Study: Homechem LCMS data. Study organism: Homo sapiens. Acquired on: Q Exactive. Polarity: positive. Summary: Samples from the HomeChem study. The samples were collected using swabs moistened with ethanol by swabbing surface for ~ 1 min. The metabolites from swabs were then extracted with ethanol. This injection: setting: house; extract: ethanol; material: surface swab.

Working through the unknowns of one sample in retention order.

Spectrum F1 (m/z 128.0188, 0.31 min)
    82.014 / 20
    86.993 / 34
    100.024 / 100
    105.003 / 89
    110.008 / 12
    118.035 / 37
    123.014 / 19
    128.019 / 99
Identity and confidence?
Reads as magnesium adduct ion (MgC3H6NO3+).

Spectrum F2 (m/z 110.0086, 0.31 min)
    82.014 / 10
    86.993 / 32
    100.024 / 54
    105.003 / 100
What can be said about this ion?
Reads as magnesium adduct ion (MgC3H4NO2+).

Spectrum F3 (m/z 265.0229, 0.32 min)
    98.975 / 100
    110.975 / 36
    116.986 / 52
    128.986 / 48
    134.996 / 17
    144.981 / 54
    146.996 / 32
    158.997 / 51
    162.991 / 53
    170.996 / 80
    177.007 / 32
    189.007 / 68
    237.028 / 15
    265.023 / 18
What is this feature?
Reads as calcium adduct ion (CaC7H13O8+).

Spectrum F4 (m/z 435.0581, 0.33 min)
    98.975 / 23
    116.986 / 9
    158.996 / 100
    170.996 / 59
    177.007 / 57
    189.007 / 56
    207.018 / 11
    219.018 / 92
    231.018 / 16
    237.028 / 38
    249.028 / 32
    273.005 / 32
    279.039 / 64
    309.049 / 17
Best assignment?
Likely metal adduct ion.

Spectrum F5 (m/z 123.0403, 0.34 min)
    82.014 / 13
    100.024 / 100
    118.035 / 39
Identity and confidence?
Reads as magnesium adduct ion (MgC4H7N2O+).

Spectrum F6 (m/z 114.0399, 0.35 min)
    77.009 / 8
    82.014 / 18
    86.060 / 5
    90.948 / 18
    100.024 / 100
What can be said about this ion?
Reads as magnesium adduct ion (MgC3H8NO2+).

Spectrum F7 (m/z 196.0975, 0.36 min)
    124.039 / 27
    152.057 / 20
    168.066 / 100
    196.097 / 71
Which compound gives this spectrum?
Likely formula C10H14NO3 ([M]+, ion C10H14NO3+).
Peaks:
  196.097 = C10H14NO3+ precursor
  168.066 = C8H10NO3+ (loss of C2H4)
  124.039 = C6H6NO2+ (loss of C4H8O)
Ranked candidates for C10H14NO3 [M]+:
  CCOC(=O)c1ccc[n+](CCO)c1 (in silico) (0.17)
  CCOC(=O)c1cc[n+](CCO)cc1 (in silico) (0.04)
  something else (0.79)

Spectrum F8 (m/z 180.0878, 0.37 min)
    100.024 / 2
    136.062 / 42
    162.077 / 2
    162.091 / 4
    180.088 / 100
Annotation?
Ion formula probably C7H10N5O+.
Peaks:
  180.088 = C7H10N5O+ precursor
  162.077 = C7H8N5+ (loss of H2O)
  136.062 = C5H6N5+ (loss of C2H4O)
Ranked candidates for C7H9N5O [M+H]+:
  2-(6-aminopurin-9-yl)ethanol, Nc1ncnc2c1ncn2CCO (0.29)
  2-(6-imino-7H-purin-1-yl)ethanol, N=c1c2[nH]cnc2ncn1CCO (0.11)
  something else (0.60)

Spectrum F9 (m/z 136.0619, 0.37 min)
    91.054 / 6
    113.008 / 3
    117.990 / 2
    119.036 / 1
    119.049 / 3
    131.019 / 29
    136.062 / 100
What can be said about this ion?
The ion is C5H6N5+.

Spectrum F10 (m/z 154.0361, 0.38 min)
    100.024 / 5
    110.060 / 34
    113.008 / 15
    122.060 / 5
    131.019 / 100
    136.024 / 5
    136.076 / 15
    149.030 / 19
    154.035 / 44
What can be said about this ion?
Formula: undetermined. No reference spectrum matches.

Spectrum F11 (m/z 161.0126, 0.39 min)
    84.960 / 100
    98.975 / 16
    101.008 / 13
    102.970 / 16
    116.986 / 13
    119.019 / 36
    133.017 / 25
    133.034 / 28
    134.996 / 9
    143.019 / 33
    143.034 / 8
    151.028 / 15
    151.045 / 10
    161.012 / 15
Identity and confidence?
Reads as magnesium adduct ion (MgC4H9O3S+).

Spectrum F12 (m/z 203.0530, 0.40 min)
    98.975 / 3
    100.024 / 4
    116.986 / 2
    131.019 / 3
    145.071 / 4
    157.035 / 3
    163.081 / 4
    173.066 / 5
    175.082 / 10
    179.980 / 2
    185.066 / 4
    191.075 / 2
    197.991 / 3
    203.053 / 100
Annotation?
Formula: undetermined. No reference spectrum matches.

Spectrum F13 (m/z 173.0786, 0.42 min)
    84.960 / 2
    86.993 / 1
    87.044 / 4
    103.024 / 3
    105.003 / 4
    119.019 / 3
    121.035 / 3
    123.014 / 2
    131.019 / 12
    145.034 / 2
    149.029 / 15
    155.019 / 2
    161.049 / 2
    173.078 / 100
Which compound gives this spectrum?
The ion is C6H14NaO4+. This ion alone may not settle the call.

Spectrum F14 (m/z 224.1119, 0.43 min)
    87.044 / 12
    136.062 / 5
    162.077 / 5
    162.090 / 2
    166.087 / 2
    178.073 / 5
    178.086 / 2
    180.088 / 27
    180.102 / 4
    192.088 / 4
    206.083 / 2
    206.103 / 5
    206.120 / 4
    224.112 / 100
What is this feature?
Ion formula probably C8H18NO6+. This scan alone may not settle the call.

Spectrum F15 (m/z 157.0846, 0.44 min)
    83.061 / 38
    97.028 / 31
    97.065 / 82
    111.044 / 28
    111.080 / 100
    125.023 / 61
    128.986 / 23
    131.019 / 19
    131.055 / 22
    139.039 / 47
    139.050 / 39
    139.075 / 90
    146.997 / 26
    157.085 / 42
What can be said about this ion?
Low-mass fragments fit 111.080 C7H11O+, 111.044 C6H7O2+, 97.065 C6H9O+, 97.028 C5H5O2+, 83.061 C4H7N2+. Formula: undetermined. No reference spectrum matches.
